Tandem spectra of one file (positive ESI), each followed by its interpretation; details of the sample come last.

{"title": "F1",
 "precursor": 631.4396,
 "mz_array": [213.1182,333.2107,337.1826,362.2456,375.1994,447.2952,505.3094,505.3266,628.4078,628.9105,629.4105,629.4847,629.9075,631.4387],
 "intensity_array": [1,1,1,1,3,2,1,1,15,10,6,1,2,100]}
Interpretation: Tentative composition C32H64NaO10+. Retention 7.1 min.

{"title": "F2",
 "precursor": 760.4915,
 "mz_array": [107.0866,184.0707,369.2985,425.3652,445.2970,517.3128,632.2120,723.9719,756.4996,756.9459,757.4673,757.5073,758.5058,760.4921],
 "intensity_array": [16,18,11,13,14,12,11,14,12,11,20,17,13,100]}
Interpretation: Tentative composition C43H71NO8P+. Retention 6.9 min.

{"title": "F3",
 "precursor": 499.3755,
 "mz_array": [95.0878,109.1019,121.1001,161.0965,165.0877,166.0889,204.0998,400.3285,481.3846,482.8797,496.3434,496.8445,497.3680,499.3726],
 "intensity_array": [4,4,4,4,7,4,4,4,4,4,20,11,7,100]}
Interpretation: Tentative composition C30H52NaO4+. A better scan would help confirm this. Retention 7.4 min.

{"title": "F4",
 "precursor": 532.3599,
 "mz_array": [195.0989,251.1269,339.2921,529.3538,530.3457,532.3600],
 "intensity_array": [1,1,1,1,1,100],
 "assignment": ["C9H16NaO3+","C14H19O4+","","","","C29H51NNaO6+ (precursor)"]}
Interpretation: Tentative composition C29H51NNaO6+. Retention 7.8 min.

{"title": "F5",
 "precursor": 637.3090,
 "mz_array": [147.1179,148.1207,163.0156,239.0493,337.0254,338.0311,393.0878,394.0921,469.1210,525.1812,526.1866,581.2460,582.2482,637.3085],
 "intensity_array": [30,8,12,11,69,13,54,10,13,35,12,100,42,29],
 "assignment": ["","","C5H8O4P+","","","","C15H23O8P2+","","","C25H35O8P2+","","C29H43O8P2+ loss of C4H8","","C33H51O8P2+ (precursor)"]}
Interpretation: Tentative composition C33H51O8P2+. Retention 6.9 min.
Possible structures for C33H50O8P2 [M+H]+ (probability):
- CC(C)(C)c1ccc(OP2(=O)OCC3(CO2)COP(=O)(Oc2ccc(C(C)(C)C)cc2C(C)(C)C)OC3)c(C(C)(C)C)c1, p=0.47
- other, p=0.53

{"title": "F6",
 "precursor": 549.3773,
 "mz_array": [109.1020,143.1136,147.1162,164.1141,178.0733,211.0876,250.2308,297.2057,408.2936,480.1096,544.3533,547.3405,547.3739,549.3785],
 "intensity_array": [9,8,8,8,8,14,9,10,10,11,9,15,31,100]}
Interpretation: Low-mass fragments fit 147.1162 C11H15+, 109.1020 C8H13+. Formula: undetermined. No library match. Retention 7.4 min.

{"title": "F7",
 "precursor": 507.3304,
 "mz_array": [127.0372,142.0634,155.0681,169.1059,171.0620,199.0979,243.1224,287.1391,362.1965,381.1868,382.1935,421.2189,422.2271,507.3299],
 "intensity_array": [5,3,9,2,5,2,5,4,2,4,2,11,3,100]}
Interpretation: Tentative composition C29H47O7+. A better scan would help confirm this. Retention 6.1 min.

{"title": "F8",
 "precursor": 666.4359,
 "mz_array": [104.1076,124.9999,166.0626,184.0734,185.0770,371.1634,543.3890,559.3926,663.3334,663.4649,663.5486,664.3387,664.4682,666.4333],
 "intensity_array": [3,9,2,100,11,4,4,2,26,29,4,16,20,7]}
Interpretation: Tentative composition C33H65NO10P+. Another ion of the same compound would help confirm this. Retention 6.1 min.

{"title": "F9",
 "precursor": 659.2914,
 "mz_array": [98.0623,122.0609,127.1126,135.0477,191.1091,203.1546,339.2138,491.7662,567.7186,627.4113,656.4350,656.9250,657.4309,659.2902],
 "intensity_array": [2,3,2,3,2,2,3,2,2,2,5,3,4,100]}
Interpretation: Tentative composition C33H50NaO8P2+. Another ion of the same compound would help confirm this. Retention 6.9 min.

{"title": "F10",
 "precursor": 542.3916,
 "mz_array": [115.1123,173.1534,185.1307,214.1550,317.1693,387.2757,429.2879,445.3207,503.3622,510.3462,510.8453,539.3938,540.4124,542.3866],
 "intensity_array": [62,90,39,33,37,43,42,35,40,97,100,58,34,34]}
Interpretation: Low-mass fragments fit 115.1123 C7H15O+. Formula: undetermined. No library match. Retention 7.8 min.

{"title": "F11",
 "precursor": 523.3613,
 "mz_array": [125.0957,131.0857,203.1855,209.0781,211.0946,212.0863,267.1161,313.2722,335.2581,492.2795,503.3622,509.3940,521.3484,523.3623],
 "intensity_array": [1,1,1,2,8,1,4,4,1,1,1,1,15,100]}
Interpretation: Tentative composition C28H52NaO7+. A better scan would help confirm this. Retention 7.3 min.

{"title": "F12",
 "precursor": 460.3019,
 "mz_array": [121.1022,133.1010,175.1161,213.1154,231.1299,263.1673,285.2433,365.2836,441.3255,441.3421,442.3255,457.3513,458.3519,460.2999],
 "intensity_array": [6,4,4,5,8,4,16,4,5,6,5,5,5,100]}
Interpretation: Low-mass fragments fit 133.1010 C10H13+. Formula: undetermined. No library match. Retention 6.6 min.

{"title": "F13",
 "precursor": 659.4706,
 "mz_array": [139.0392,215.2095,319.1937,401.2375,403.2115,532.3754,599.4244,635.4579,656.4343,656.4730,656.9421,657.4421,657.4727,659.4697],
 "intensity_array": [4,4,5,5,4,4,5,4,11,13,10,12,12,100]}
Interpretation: Low-mass fragments fit 139.0392 C7H7O3+. Formula: undetermined. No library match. Retention 7.8 min.

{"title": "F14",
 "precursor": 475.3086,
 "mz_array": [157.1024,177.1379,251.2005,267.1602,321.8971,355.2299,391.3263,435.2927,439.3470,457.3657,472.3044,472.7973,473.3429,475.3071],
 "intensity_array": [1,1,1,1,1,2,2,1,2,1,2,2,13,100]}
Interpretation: Formula: undetermined. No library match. Retention 6.1 min.

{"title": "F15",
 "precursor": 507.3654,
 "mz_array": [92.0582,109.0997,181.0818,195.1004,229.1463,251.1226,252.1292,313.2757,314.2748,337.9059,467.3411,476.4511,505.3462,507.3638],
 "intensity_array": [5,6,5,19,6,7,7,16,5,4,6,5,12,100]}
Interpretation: Tentative composition C28H52NaO6+. This spectrum alone may not be enough to confirm it. Retention 7.7 min.

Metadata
Organism listed for the study: Homo sapiens
Instrument: maXis
Study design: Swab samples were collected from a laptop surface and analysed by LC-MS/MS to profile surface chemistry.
Preparation in this study: Swabs of laptop surface extracted and analysed by LC-MS/MS on a Bruker maXis instrument.
Setting: laptop surface
Material: laptop surface swab
Study: laptop v3
Tags: Laptop
Repository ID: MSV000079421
